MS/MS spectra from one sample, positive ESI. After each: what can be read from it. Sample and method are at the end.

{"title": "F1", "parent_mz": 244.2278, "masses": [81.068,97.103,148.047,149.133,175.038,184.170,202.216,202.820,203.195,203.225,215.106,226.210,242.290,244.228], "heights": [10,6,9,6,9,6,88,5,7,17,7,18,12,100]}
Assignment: Composition C14H30NO2+; not identified further. A better scan would help confirm this. Estimated probability 0.96. tR 314 s.
Assigned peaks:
- 244.228 C14H30NO2+ (precursor)
- 202.216 C12H28NO+ loss of C2H2O
- 184.170 C11H22NO+ loss of C3H8O
- 149.133 C11H17+ loss of C3H13NO2

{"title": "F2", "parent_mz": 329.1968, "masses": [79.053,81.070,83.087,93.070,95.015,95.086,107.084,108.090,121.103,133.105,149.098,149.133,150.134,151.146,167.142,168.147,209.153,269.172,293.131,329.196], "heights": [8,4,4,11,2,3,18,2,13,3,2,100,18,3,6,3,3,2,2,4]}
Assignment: Composition C17H29O6+; not identified further. A better scan would help confirm this. tR 314 s.

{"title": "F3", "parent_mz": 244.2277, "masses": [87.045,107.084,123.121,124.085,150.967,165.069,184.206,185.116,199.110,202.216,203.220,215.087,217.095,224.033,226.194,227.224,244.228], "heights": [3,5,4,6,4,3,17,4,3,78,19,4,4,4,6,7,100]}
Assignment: Composition C14H30NO2+; not identified further. A better scan would help confirm this. Estimated probability 0.96. tR 315 s.
Assigned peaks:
- 244.228 C14H30NO2+ (precursor)
- 202.216 C12H28NO+ loss of C2H2O
- 184.206 C12H26N+ loss of C2H4O2
- 87.045 C4H7O2+

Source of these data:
Organism: Homo sapiens
Instrument: maXis
Preparation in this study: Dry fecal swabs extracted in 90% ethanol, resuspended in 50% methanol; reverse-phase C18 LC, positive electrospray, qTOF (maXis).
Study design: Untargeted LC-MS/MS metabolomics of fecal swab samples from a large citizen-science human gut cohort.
Material: feces
Extract: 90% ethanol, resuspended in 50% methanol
Study: AmericanGut3K dataset
Tags: Fecal
Repository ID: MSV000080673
